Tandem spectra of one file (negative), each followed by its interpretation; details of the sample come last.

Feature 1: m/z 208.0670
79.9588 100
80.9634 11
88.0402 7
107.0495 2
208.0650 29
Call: The ion is C7H14NO4S-. A better scan would help confirm this. Observed at 3.7 min.

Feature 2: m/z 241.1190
41.9926 5
42.0017 9
52.0175 9
58.0315 9
70.0288 14 C3H4NO-
74.0234 14 C2H4NO2-
79.9551 5
82.0302 56 C4H4NO-
84.0082 5 C3H2NO2-
84.0481 9
98.0029 5
109.0388 9
112.0421 14
113.0722 5 C5H9N2O-
114.0891 5
125.0725 9 C6H9N2O-
127.0462 9
130.0780 5
130.0908 23
141.1053 100
143.1204 9
154.1299 5
157.0639 9
167.1148 5
168.0880 9
169.0604 5 C7H9N2O3- loss of C4H8O
169.0932 5
197.1279 55 C10H17N2O2- loss of CO2
Call: The ion is C11H17N2O4-. Observed at 3.7 min.

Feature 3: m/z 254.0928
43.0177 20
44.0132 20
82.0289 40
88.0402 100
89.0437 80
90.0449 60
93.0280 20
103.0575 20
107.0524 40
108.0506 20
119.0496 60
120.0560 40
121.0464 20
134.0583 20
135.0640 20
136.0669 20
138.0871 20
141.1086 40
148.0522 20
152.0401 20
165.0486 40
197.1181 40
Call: Low-mass fragments fit 88.0402 C3H6NO2-, 43.0177 C2H3O-. Observed at 3.7 min.

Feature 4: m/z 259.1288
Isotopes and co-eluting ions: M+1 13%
41.9972 6 CNO-
42.9984 6
57.9748 6
58.0294 23 C2H4NO-
59.0302 6
72.0099 6 C2H2NO2-
74.0222 11
83.0297 6
89.0464 11
96.9596 11
98.0085 6
98.0168 6
100.0050 6 C3H2NO3-
106.0386 6
107.0423 6
107.0524 17
108.0550 17
111.0567 6 C5H7N2O-
116.0107 6
116.0682 6
120.0514 6
130.0876 92 C6H12NO2-
143.1171 100
155.1241 17
164.0429 23
179.0871 11
180.0700 28
181.0726 75
Call: Likely formula C11H20N2O5 ([M-H]-, ion C11H19N2O5-). A better scan would help confirm this. Observed at 3.7 min.

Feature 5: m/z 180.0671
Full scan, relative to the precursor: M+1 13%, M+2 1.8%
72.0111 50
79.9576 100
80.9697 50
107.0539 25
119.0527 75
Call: The ion is C9H10NO3-. May be an in-source fragment. Some main peaks are unassigned, so the spectrum may be mixed. Observed at 3.7 min.

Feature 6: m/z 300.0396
59.0140 25 C2H3O2-
70.9419 8
74.0258 8 C2H4NO2-
78.9568 8
79.9551 8
85.0391 8
87.9795 17
88.0389 17 C3H6NO2-
89.0225 8
94.9200 8
96.9582 75
100.0359 8
101.0221 8
111.0182 8
130.0828 8
138.9719 100
143.1204 17
154.0461 8
157.1326 8
180.9762 17
198.9908 98 C4H7O7S-
225.1561 8
256.2059 8
300.0417 25 C8H14NO9S- (precursor)
Call: [M-H]- of C8H15NO9S; best candidate, uncertain: N-Acetylglucosamine 6-sulfate, CC(=O)NC1C(O)OC(COS(=O)(=O)O)C(O)C1O. Observed at 3.8 min.
Possible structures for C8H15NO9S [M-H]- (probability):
  N-Acetylglucosamine 6-sulfate, CC(=O)NC1C(O)OC(COS(=O)(=O)O)C(O)C1O (0.68)
  N-Acetylgalactosamine 6-sulfate, CC(=O)NC(C=O)C(O)C(O)C(O)COS(=O)(=O)O (0.03)
  not listed (0.29)

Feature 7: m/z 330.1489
41.9981 75 CNO-
58.0326 7
72.0111 2
74.0246 100 C2H4NO2-
96.0348 2
97.0399 2
99.0587 6
101.0729 8 C4H9N2O-
110.0506 11
111.0538 55
123.0552 4
125.0710 48 C6H9N2O-
150.0903 2
152.1095 3
165.1371 8
178.1218 6
183.1508 30 C10H19N2O-
195.1483 13
207.1459 2
217.1325 5
223.1429 6
234.1610 38 C13H20N3O- loss of CH4O3S
235.1446 43 C13H19N2O2- loss of CH5NO2S
237.1463 12
240.1658 4
252.1690 81
284.1595 56 C13H22N3O4- loss of CH2S
296.1600 51 C14H22N3O4- loss of H2S
Call: Likely formula C14H25N3O4S ([M-H]-, ion C14H24N3O4S-). Observed at 3.8 min.

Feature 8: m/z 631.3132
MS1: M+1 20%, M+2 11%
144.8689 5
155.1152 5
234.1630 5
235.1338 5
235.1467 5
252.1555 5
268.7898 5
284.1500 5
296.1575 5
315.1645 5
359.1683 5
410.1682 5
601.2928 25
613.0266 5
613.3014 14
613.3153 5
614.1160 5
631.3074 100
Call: Tentative formulas, best first: C35H43N4O7- (score 0.10, explains 69%). Losses from the precursor: H2O to 613.3014. Observed at 3.8 min.

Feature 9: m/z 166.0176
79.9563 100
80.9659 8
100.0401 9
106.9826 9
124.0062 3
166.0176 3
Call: Reads as inorganic or metal-containing ion. Observed at 3.8 min.

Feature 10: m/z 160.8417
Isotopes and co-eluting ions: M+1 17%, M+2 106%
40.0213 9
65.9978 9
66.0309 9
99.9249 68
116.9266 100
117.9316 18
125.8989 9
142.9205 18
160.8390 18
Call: Reads as inorganic or metal-containing ion. A better scan would help confirm this. Observed at 3.8 min.

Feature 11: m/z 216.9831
59.0118 14
72.9958 2
93.0348 100 C6H5O-
119.0497 5
131.0365 4
135.0428 4
137.0225 39
147.0350 4
154.0514 2
156.9794 2
163.0402 5
Call: Ion formula probably C7H5O6S-. Observed at 3.8 min.
Possible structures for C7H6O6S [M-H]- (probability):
  4-Hydroxybenzoic acid sulfate, O=C(O)c1ccc(OS(=O)(=O)O)cc1 (0.11)
  3-Hydroxybenzoic acid sulfate, O=C(O)c1cccc(OS(=O)(=O)O)c1 (0.10)
  not listed (0.79)

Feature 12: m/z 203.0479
41.9972 8 CNO-
42.9993 8
44.0141 16 CH2NO-
56.0524 8
58.9945 8
59.0140 16 C2H3O2-
74.0246 100 C2H4NO2-
97.0399 8 C4H5N2O-
99.9994 8
121.0186 8
121.0294 16 C7H5O2- loss of H6N2OS
138.0393 8
144.8689 32
162.8375 8
Call: Likely formula C7H12N2O3S ([M-H]-, ion C7H11N2O3S-). Class: Carboxylic acids and derivatives. A better scan would help confirm this. Observed at 3.8 min.
Possible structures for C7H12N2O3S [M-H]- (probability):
  O=C(O)CNC(=O)C1CCSCN1 (in silico) (0.10)
  2-[(2-methyl-1,3-thiazolidine-4-carbonyl)amino]acetic acid, CC1NC(C(=O)NCC(=O)O)CS1 (0.05)
  not listed (0.85)

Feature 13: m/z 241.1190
41.9972 50 CNO-
42.9984 25
59.0140 25 C2H3O2-
70.0300 50 C3H4NO-
82.0302 100 C4H4NO-
92.9196 25
99.0266 25
112.0407 25 C5H6NO2-
113.0752 25
116.9236 25
125.0773 25
127.0588 25
128.0284 25
130.0876 50 C6H12NO2-
141.1036 75 C7H13N2O-
154.1229 50 C9H16NO- loss of C2HNO3
157.0604 25 C6H9N2O3- loss of C5H8O
178.8840 25
197.1240 75
225.0233 50
Call: Ion formula probably C11H17N2O4-. Observed at 3.8 min.

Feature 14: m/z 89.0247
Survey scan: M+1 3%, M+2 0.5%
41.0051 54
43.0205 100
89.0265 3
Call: The ion is C3H5O3-. A better scan would help confirm this. Observed at 3.8 min.

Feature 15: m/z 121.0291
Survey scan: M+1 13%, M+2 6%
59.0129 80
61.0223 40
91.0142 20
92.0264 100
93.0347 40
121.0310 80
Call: Losses from the precursor: CO to 93.0347. Observed at 3.8 min.

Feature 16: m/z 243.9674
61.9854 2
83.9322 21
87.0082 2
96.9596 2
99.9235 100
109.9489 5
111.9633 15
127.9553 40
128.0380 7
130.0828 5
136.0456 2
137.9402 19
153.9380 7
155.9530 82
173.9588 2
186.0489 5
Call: Reads as inorganic or metal-containing ion. Observed at 3.8 min.

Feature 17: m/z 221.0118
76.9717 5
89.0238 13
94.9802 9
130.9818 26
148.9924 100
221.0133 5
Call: Reads as metal adduct ion. Observed at 3.8 min.

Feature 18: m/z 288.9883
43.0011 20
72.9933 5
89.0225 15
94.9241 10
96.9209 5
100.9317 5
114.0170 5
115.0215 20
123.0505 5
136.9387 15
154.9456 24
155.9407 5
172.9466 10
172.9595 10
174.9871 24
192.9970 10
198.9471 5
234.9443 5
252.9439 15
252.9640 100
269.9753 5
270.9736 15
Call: Reads as inorganic or metal-containing ion. Observed at 3.8 min.

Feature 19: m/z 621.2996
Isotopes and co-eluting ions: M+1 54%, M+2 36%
89.0251 18 C3H5O3-
148.9888 3
152.9962 21 C3H6O5P-
171.0006 3
187.0448 5 C4H11O8-
221.0069 5 C3H10O9P-
222.9937 3
241.0090 3
246.9856 3 C4H8O10P-
305.2432 8
315.0322 5
315.0446 5
315.0596 3
397.0644 3
401.0558 3
621.2993 100 C29H50O12P- (precursor)
Call: Likely formula C29H51O12P ([M-H]-, ion C29H50O12P-). A better scan would help confirm this. Observed at 3.9 min.

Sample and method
Organism: Homo sapiens
MS platform: ABI Sciex 6600 TripleTOF
Study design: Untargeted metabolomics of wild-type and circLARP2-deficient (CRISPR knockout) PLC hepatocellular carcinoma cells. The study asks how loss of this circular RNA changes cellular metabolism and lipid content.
Genotype: circLARP2 knockout
Material: Cultured cells
Strain: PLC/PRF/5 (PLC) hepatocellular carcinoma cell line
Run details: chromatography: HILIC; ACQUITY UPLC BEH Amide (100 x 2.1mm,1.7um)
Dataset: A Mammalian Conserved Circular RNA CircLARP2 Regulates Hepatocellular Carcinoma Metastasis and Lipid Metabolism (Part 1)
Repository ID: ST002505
